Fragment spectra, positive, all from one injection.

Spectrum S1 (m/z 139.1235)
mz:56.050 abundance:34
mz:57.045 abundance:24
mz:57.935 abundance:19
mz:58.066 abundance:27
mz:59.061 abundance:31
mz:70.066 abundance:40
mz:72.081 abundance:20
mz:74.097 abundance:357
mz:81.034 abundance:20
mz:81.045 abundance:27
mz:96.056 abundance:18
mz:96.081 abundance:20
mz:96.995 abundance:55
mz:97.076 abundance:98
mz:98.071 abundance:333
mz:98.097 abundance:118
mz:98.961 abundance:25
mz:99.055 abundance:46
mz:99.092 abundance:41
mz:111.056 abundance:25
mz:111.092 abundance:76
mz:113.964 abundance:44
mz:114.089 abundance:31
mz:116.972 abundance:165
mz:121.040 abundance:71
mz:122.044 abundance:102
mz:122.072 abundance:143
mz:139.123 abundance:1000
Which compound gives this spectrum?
Tentative composition C8H15N2+. The call may need more than this one scan. RT = 436 s

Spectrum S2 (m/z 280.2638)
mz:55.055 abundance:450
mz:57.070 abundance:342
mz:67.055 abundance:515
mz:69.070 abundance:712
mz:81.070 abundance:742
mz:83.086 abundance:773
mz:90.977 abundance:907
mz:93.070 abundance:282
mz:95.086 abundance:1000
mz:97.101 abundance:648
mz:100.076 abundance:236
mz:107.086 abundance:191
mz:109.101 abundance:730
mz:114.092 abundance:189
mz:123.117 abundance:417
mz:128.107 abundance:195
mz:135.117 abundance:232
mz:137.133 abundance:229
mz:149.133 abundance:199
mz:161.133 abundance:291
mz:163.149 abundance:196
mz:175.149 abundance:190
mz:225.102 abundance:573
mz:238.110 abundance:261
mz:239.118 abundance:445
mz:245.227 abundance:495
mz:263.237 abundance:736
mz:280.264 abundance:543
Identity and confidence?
Tentative composition C18H34NO+. RT = 437 s.
Peaks:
- 55.055: C4H7+
- 57.070: C4H9+
- 67.055: C5H7+
- 69.070: C5H9+
- 81.070: C6H9+
- 83.086: C6H11+
- 93.070: C7H9+
- 95.086: C7H11+
- 97.101: C7H13+
- 100.076: C5H10NO+
- 107.086: C8H11+
- 109.101: C8H13+
- 114.092: C6H12NO+
- 123.117: C9H15+
- 128.107: C7H14NO+
- 135.117: C10H15+
- 137.133: C10H17+
- 149.133: C11H17+
- 163.149: C12H19+
- 245.227: C18H29+
- 263.237: C18H31O+
- 280.264: C18H34NO+ precursor

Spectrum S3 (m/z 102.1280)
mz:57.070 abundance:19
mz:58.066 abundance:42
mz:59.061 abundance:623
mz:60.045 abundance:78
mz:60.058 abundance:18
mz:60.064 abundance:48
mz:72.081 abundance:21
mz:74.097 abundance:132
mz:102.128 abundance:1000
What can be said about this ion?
The ion is C6H16N+. RT = 437 s

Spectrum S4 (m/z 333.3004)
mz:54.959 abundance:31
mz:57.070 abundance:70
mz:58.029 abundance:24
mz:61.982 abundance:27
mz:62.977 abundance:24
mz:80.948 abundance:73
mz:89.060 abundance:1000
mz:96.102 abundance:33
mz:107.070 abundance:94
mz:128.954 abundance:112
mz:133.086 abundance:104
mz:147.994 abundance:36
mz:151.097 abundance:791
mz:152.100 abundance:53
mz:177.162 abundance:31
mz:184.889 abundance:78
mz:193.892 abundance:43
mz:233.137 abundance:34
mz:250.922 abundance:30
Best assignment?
Tentatively 2-[2-(2-tridecoxyethoxy)ethoxy]ethanol, CCCCCCCCCCCCCOCCOCCOCCO or a related isomer (C19H40O4, [M+H]+). Class: Organooxygen compounds. RT = 438 s.
Possible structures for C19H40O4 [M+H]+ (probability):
- 2-[2-(2-tridecoxyethoxy)ethoxy]ethanol, CCCCCCCCCCCCCOCCOCCOCCO: 70%
- not listed: 30%
Peaks:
- 57.070: C4H9+
- 107.070: C4H11O3+
- 151.097: C6H15O4+

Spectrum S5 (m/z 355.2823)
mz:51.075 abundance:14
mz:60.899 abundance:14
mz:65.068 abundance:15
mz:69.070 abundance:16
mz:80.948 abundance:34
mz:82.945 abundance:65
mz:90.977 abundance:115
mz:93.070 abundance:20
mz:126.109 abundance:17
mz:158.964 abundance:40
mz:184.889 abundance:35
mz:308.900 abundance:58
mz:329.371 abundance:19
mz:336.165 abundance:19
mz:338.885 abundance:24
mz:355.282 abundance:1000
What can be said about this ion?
The ion is C19H40NaO4+. This ion alone may not settle the call. RT = 439 s

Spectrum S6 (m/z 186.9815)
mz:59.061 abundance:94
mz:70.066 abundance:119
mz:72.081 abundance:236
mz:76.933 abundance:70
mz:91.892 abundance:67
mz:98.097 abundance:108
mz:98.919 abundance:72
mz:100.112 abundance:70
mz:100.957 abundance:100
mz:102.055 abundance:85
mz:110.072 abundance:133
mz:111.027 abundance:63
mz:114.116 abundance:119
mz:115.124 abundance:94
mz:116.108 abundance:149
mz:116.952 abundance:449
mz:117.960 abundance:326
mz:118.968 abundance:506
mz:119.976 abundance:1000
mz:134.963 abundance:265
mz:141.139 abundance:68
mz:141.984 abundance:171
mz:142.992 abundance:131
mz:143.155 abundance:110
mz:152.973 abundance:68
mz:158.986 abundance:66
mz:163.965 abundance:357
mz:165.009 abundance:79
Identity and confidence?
Reads as inorganic or metal-containing ion. This scan alone may not settle the call. RT = 439 s

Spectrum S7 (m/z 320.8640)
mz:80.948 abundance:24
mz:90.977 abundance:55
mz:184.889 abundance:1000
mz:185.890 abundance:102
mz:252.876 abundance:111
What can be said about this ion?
Reads as inorganic or metal-containing ion. RT = 441 s

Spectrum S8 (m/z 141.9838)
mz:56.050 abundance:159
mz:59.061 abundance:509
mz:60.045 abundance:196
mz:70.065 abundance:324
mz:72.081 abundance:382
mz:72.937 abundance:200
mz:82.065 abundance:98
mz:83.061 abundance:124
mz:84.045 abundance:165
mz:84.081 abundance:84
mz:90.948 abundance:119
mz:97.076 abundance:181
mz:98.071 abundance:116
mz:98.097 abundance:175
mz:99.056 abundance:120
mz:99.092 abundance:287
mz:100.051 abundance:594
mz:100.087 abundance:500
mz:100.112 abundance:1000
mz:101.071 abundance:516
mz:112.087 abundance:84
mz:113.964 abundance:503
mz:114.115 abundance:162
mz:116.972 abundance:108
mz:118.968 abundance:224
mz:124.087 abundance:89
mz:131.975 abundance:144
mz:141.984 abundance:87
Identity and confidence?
Not annotated. RT = 442 s

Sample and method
Sample origin: Rattus norvegicus
Instrument: Q Exactive
Run details: sex: female
Dataset: Nicotine Feeding Response Metabolomics
Tags: nicotine, untargetted metabolomics
